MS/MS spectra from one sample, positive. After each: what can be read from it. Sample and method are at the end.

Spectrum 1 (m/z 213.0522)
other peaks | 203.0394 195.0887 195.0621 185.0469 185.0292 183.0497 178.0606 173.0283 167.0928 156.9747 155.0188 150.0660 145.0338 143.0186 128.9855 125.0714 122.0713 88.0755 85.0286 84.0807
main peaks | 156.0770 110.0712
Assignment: By mass alone: 125.0714 C6H9N2O+, 122.0713 C6H8N3+, 110.0712 C5H8N3+, 88.0755 C4H10NO+, 85.0286 C4H5O2+, 84.0807 C5H10N+. Formula: undetermined. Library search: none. Observed at 0.3 min.

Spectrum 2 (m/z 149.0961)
other peaks | 129.0700 121.1011 [C9H13+ (CO lost)] 121.0647 [C8H9O+ (C2H4 lost)] 121.0393 116.0620 111.0441 109.0646 107.0491 [C7H7O+ (C3H6 lost)] 105.0700 [C8H9+ (C2H4O lost)] 103.0544 95.0490 [C6H7O+ (C4H6 lost)] 93.0336 [C6H5O+ (C4H8 lost)] 81.0702 79.0543 [C6H7+ (C4H6O lost)]
main peaks | 149.0961 [precursor] 131.0855 [C10H11+ (H2O lost)] 121.0285 107.0855 [C8H11+ (C2H2O lost)] 105.0335 [C7H5O+ (C3H8 lost)] 93.0699 [C7H9+ (C3H4O lost)] 91.0542 [C7H7+ (C3H6O lost)]
Assignment: Composition C10H13O+; not identified further. Observed at 2.5 min.

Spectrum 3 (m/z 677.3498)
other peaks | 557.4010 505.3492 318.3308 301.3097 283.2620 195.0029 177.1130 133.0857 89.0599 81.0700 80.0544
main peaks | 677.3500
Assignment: By mass alone: 133.0857 C6H13O3+, 89.0599 C4H9O2+, 81.0700 C6H9+. Formula: undetermined. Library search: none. Observed at 6.6 min.

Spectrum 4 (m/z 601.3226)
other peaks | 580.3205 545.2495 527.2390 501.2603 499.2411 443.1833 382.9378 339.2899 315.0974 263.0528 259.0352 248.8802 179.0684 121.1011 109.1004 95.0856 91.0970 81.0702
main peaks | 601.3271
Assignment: By mass alone: 121.1011 C9H13+, 95.0856 C7H11+, 81.0702 C6H9+. Formula: undetermined. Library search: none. Observed at 7.4 min.

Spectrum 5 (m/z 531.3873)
other peaks | 528.9016 494.7381 337.2292 321.2384 309.2068 295.1886 233.1144 223.1306 207.0979 203.0757 128.0401 96.9212 96.0559 84.9114 83.0858 [C6H11+]
main peaks | 193.1199 177.0885
Assignment: Tentative composition C27H56NaO8+. Another ion of the same compound would help confirm this. Observed at 7.7 min.

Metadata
Species named by the depositors: Homo sapiens
Instrument: Q Exactive
Extract: ethanol
Setting: house
Material: surface swab
Data set: Homechem LCMS data
Tags: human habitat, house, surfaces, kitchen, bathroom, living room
